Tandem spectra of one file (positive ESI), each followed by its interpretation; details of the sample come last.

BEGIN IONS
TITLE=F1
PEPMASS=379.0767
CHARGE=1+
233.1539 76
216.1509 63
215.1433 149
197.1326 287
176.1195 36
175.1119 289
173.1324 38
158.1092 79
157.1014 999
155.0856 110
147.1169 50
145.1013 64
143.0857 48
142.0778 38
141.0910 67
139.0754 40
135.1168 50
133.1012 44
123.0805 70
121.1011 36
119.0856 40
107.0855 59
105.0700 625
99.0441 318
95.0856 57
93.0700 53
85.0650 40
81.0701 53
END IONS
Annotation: Low-mass fragments fit 157.1014 C12H13+, 155.0856 C12H11+, 145.1013 C11H13+, 141.0910 C8H13O2+, 135.1168 C10H15+, 123.0805 C8H11O+, 107.0855 C8H11+, 105.0700 C8H9+, 99.0441 C5H7O2+, 95.0856 C7H11+, 93.0700 C7H9+, 81.0701 C6H9+. Ranked ion formulas (unconfirmed): C16H15N2O9+, score 0.30; C19H20ClO4S+, score 0.10. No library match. tR 593 s.

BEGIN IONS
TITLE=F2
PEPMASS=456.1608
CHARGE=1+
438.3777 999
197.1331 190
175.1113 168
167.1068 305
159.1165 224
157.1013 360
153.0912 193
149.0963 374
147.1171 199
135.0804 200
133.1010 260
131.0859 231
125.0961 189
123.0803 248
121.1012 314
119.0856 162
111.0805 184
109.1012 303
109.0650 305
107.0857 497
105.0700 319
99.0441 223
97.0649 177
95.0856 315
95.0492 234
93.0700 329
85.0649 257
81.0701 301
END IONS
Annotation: Low-mass fragments fit 159.1165 C12H15+, 157.1013 C12H13+, 153.0912 C9H13O2+, 149.0963 C10H13O+, 147.1171 C11H15+, 135.0804 C9H11O+, 133.1010 C10H13+, 131.0859 C10H11+, 125.0961 C8H13O+, 123.0803 C8H11O+, 121.1012 C9H13+, 119.0856 C9H11+, 111.0805 C7H11O+, 109.1012 C8H13+, 109.0650 C7H9O+, 107.0857 C8H11+, 105.0700 C8H9+, 99.0441 C5H7O2+, 97.0649 C6H9O+, 95.0856 C7H11+, 95.0492 C6H7O+, 93.0700 C7H9+, 85.0649 C5H9O+, 81.0701 C6H9+. No confident formula. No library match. tR 595 s.

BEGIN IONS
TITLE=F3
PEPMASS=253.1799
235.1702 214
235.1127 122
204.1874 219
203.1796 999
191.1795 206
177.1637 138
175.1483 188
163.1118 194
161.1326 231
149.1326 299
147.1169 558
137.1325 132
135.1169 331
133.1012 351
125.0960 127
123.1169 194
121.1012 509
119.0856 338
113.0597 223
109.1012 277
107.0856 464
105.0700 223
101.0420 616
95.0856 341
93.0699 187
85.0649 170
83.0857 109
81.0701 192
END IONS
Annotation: The ion is C15H25O3+. tR 588 s.
Peaks: 81.0701 = C6H9+; 83.0857 = C6H11+; 85.0649 = C5H9O+; 93.0699 = C7H9+; 95.0856 = C7H11+; 105.0700 = C8H9+; 107.0856 = C8H11+; 109.1012 = C8H13+; 113.0597 = C6H9O2+; 119.0856 = C9H11+; 121.1012 = C9H13+; 123.1169 = C9H15+; 125.0960 = C8H13O+; 133.1012 = C10H13+; 135.1169 = C10H15+; 137.1325 = C10H17+; 147.1169 = C11H15+; 149.1326 = C11H17+; 161.1326 = C12H17+; 163.1118 = C11H15O+; 175.1483 = C13H19+; 177.1637 = C13H21+; 191.1795 = C14H23+; 235.1702 = C15H23O2+

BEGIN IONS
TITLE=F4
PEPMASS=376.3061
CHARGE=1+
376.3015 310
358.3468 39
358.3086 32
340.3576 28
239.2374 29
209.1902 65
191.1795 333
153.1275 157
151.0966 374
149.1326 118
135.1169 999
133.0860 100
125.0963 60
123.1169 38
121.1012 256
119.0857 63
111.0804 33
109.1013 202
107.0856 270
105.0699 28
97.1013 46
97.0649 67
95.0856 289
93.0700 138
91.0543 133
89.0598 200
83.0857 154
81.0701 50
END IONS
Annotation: C20H42NO5+; most likely C20H38O5 as [M+NH4]+. No structure assigned. tR 589 s.
Peaks: 81.0701 = C6H9+; 83.0857 = C6H11+; 91.0543 = C7H7+; 93.0700 = C7H9+; 95.0856 = C7H11+; 97.0649 = C6H9O+; 97.1013 = C7H13+; 107.0856 = C8H11+; 109.1013 = C8H13+; 119.0857 = C9H11+; 121.1012 = C9H13+; 125.0963 = C8H13O+; 135.1169 = C10H15+; 149.1326 = C11H17+; 151.0966 = C6H15O4+; 153.1275 = C10H17O+; 191.1795 = C14H23+; 376.3015 = C20H42NO5+ (precursor)

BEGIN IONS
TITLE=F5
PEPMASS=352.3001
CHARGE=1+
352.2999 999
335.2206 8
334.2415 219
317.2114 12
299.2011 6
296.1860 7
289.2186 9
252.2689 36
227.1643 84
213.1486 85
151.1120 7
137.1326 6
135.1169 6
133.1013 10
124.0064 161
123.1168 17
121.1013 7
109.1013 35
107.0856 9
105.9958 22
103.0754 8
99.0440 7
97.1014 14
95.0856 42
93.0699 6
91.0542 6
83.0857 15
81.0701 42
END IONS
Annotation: Low-mass fragments fit 123.1168 C9H15+, 109.1013 C8H13+, 97.1014 C7H13+, 95.0856 C7H11+, 83.0857 C6H11+, 81.0701 C6H9+. No confident formula. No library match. tR 591 s.

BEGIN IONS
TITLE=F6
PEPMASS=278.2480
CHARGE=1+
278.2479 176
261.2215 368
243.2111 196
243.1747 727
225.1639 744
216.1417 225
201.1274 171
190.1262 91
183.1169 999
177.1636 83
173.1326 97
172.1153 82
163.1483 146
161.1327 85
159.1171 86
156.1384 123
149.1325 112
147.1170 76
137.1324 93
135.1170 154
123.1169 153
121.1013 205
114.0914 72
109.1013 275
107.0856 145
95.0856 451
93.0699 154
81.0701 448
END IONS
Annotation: The ion is C18H32NO+. This scan alone may not settle the call. tR 591 s.
Peaks: 81.0701 = C6H9+; 93.0699 = C7H9+; 95.0856 = C7H11+; 107.0856 = C8H11+; 109.1013 = C8H13+; 114.0914 = C6H12NO+; 121.1013 = C9H13+; 123.1169 = C9H15+; 135.1170 = C10H15+; 137.1324 = C10H17+; 147.1170 = C11H15+; 149.1325 = C11H17+; 156.1384 = C9H18NO+; 161.1327 = C12H17+; 163.1483 = C12H19+; 177.1636 = C13H21+; 243.2111 = C18H27+; 261.2215 = C18H29O+; 278.2479 = C18H32NO+ (precursor)

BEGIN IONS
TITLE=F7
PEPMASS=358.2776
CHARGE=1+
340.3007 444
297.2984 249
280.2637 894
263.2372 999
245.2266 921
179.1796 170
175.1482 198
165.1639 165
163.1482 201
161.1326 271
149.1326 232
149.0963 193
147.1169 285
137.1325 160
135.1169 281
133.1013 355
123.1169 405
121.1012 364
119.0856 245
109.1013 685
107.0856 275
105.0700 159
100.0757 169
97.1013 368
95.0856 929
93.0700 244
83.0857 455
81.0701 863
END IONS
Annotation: Ranked ion formulas (unconfirmed): C20H40NO2S+, score 0.74. The first would be C20H39NO2S as [M+H]+. Assuming C20H40NO2S+: assigned ions: 280.2637 C18H34NO+, 263.2372 C18H31O+, 245.2266 C18H29+, 179.1796 C13H23+, 175.1482 C13H19+, 165.1639 C12H21+, 163.1482 C12H19+, 161.1326 C12H17+, 149.1326 C11H17+, 149.0963 C10H13O+, 147.1169 C11H15+, 137.1325 C10H17+, 135.1169 C10H15+, 133.1013 C10H13+, 123.1169 C9H15+, 121.1012 C9H13+, 119.0856 C9H11+, 109.1013 C8H13+, 107.0856 C8H11+, 105.0700 C8H9+, 100.0757 C5H10NO+, 97.1013 C7H13+, 95.0856 C7H11+, 93.0700 C7H9+, 83.0857 C6H11+, 81.0701 C6H9+. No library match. tR 594 s.

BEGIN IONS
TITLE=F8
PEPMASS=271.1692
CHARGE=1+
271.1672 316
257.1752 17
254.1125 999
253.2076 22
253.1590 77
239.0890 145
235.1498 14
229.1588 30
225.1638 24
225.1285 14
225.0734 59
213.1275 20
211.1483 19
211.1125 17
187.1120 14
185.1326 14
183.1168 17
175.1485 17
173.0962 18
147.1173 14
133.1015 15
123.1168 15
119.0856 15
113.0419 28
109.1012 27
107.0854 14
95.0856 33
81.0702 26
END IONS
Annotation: The ion is C18H23O2+. Much of the strong signal is not assigned to this ion. tR 604 s.

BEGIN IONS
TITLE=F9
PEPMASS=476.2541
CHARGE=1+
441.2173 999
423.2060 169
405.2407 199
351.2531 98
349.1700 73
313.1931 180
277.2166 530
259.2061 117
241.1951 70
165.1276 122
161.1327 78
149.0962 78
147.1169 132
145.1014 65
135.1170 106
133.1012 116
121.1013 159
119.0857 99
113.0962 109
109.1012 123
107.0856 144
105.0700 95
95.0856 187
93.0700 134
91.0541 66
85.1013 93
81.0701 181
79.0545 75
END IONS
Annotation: Mass differences fit H2O + NH3 to 441.2173. Low-mass fragments fit 165.1276 C11H17O+, 161.1327 C12H17+, 149.0962 C10H13O+, 147.1169 C11H15+, 145.1014 C11H13+, 135.1170 C10H15+, 133.1012 C10H13+, 121.1013 C9H13+, 119.0857 C9H11+, 113.0962 C7H13O+, 109.1012 C8H13+, 107.0856 C8H11+, 105.0700 C8H9+, 95.0856 C7H11+, 93.0700 C7H9+, 91.0541 C7H7+, 85.1013 C6H13+, 81.0701 C6H9+, 79.0545 C6H7+. No confident formula. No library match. tR 585 s.

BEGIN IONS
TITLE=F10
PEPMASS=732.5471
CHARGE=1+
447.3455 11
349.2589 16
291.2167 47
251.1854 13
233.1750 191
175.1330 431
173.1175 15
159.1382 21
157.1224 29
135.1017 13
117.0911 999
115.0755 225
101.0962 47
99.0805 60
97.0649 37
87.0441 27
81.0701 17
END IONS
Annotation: Likely PPG (12), CC(O)COC(C)COC(C)COC(C)COC(C)COC(C)COC(C)COC(C)COC(C)COC(C)COC(C)COC(C)CO (C36H74O13, [M+NH4]+). tR 597 s.
Peaks: 99.0805 = C6H11O+; 101.0962 = C6H13O+; 115.0755 = C6H11O2+; 117.0911 = C6H13O2+; 175.1330 = C9H19O3+; 233.1750 = C12H25O4+; 291.2167 = C15H31O5+
Chance of each structure for C36H74O13 [M+NH4]+: PPG (12), CC(O)COC(C)COC(C)COC(C)COC(C)COC(C)COC(C)COC(C)COC(C)COC(C)COC(C)COC(C)CO: 0.89; something else: 0.11

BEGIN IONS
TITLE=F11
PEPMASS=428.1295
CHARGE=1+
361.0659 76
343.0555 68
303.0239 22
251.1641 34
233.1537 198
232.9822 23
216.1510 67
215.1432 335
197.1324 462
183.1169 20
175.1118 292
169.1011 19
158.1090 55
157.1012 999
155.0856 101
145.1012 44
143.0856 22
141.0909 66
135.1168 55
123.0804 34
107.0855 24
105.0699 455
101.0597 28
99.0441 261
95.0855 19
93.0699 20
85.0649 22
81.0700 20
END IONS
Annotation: Low-mass fragments fit 157.1012 C12H13+, 155.0856 C12H11+, 141.0909 C8H13O2+, 135.1168 C10H15+, 105.0699 C8H9+, 99.0441 C5H7O2+. Ranked ion formulas (unconfirmed): C17H22N3O10+, score 0.38. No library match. tR 593 s.

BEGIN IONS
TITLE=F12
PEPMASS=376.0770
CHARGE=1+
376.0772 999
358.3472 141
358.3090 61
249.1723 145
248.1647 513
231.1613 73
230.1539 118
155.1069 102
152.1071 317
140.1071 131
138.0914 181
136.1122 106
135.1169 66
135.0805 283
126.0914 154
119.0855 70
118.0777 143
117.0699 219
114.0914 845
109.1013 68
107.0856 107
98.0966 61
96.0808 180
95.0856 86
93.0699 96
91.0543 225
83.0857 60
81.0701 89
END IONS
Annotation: Low-mass fragments fit 155.1069 C9H15O2+, 152.1071 C9H14NO+, 140.1071 C8H14NO+, 138.0914 C8H12NO+, 136.1122 C9H14N+, 135.1169 C10H15+, 135.0805 C9H11O+, 126.0914 C7H12NO+, 119.0855 C9H11+, 117.0699 C9H9+, 114.0914 C6H12NO+, 109.1013 C8H13+, 107.0856 C8H11+, 98.0966 C6H12N+, 96.0808 C6H10N+, 95.0856 C7H11+, 93.0699 C7H9+, 91.0543 C7H7+, 83.0857 C6H11+, 81.0701 C6H9+. No confident formula. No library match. tR 596 s.

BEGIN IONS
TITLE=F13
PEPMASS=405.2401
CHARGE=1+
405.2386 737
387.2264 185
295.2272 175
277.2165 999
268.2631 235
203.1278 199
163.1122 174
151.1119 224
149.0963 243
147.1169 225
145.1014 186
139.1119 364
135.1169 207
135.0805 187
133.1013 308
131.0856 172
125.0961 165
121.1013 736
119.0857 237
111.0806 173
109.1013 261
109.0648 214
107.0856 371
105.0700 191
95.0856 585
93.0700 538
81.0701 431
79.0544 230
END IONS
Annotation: Ranked ion formulas (unconfirmed): C20H38O6P+, score 0.85; C25H34NaO3+, score 0.10. The first would be C20H37O6P as [M+H]+. Assuming C20H38O6P+: assigned ions: 295.2272 C18H31O3+, 277.2165 C18H29O2+, 163.1122 C11H15O+, 151.1119 C10H15O+, 149.0963 C10H13O+, 147.1169 C11H15+, 145.1014 C11H13+, 139.1119 C9H15O+, 135.1169 C10H15+, 135.0805 C9H11O+, 133.1013 C10H13+, 131.0856 C10H11+, 125.0961 C8H13O+, 121.1013 C9H13+, 119.0857 C9H11+, 111.0806 C7H11O+, 109.1013 C8H13+, 109.0648 C7H9O+, 107.0856 C8H11+, 105.0700 C8H9+, 95.0856 C7H11+, 93.0700 C7H9+, 81.0701 C6H9+, 79.0544 C6H7+. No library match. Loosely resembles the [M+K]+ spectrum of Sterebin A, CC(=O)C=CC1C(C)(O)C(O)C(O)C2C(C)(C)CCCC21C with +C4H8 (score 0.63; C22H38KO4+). tR 592 s.

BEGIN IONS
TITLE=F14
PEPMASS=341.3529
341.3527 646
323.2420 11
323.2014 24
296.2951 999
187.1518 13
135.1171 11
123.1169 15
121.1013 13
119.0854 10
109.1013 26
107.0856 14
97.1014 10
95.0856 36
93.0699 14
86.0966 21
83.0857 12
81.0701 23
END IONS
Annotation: Tentatively N-[3-(dimethylamino)propyl]hexadecanamide, CCCCCCCCCCCCCCCC(=O)NCCCN(C)C or a related isomer (C21H44N2O, [M+H]+). tR 598 s.
Peaks: 296.2951 = C19H38NO+; 341.3527 = C21H45N2O+ (precursor)
Chance of each structure for C21H44N2O [M+H]+: N-[3-(dimethylamino)propyl]hexadecanamide, CCCCCCCCCCCCCCCC(=O)NCCCN(C)C: 0.57; something else: 0.43

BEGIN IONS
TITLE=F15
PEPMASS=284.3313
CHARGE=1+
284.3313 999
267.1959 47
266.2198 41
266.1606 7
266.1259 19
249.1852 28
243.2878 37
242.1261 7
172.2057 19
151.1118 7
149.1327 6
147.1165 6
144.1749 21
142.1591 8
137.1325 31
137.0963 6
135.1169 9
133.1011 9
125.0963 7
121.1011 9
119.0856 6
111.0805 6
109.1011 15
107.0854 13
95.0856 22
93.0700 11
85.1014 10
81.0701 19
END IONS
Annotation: The ion is C19H42N+. This scan alone may not settle the call. tR 598 s.

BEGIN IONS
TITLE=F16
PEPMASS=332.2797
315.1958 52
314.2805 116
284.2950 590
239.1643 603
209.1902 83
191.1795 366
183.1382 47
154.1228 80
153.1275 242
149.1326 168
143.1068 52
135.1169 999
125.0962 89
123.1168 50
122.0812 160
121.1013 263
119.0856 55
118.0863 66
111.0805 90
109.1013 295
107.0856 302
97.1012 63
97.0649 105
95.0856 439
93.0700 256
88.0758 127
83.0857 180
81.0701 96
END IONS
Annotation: C18H38NO4+; most likely C18H34O4 as [M+NH4]+. No structure assigned. tR 587 s.
Peaks: 81.0701 = C6H9+; 83.0857 = C6H11+; 93.0700 = C7H9+; 95.0856 = C7H11+; 97.0649 = C6H9O+; 97.1012 = C7H13+; 107.0856 = C8H11+; 109.1013 = C8H13+; 111.0805 = C7H11O+; 119.0856 = C9H11+; 121.1013 = C9H13+; 123.1168 = C9H15+; 125.0962 = C8H13O+; 135.1169 = C10H15+; 143.1068 = C8H15O2+; 149.1326 = C11H17+; 153.1275 = C10H17O+; 154.1228 = C9H16NO+

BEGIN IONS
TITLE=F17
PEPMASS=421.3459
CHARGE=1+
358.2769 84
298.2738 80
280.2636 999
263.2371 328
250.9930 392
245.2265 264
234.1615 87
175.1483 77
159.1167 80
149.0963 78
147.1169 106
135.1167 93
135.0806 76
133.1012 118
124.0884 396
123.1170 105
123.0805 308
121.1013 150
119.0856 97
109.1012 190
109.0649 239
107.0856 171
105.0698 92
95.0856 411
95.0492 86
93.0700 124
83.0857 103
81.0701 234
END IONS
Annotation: Low-mass fragments fit 159.1167 C12H15+, 149.0963 C10H13O+, 147.1169 C11H15+, 135.1167 C10H15+, 135.0806 C9H11O+, 133.1012 C10H13+, 123.1170 C9H15+, 123.0805 C8H11O+, 121.1013 C9H13+, 119.0856 C9H11+, 109.1012 C8H13+, 109.0649 C7H9O+, 107.0856 C8H11+, 105.0698 C8H9+, 95.0856 C7H11+, 95.0492 C6H7O+, 93.0700 C7H9+, 83.0857 C6H11+, 81.0701 C6H9+. No confident formula. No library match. tR 596 s.

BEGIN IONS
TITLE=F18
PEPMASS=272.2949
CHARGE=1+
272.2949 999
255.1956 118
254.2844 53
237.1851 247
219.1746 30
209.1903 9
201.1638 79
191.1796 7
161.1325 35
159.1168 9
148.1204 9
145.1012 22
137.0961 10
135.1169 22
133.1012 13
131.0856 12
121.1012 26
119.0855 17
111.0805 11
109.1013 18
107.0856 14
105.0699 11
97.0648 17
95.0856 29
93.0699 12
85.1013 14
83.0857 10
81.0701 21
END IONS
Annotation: The ion is C17H38NO+. This scan alone may not settle the call. tR 585 s.

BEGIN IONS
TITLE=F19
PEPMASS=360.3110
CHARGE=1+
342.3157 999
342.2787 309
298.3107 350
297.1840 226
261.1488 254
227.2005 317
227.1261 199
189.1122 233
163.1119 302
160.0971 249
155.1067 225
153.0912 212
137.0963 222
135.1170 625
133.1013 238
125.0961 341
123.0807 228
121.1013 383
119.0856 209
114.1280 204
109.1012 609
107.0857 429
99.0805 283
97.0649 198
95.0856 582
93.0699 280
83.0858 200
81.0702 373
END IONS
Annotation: The ion is C20H42NO4+. tR 586 s.
Peaks: 81.0702 = C6H9+; 83.0858 = C6H11+; 93.0699 = C7H9+; 95.0856 = C7H11+; 97.0649 = C6H9O+; 99.0805 = C6H11O+; 107.0857 = C8H11+; 109.1012 = C8H13+; 119.0856 = C9H11+; 121.1013 = C9H13+; 123.0807 = C8H11O+; 125.0961 = C8H13O+; 133.1013 = C10H13+; 135.1170 = C10H15+; 137.0963 = C9H13O+; 153.0912 = C9H13O2+; 155.1067 = C9H15O2+; 160.0971 = C7H14NO3+; 163.1119 = C11H15O+; 189.1122 = C9H17O4+; 227.2005 = C14H27O2+; 298.3107 = C19H40NO+

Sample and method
Source given for the study: environmental samples
MS platform: Q Exactive
Study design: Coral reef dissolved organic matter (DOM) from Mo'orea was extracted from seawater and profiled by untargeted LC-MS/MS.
Setting: coral reef, Mo'orea
Material: seawater DOM (PPL extract)
Method: Q Exactive LC-MS/MS, PPL extract
Dataset: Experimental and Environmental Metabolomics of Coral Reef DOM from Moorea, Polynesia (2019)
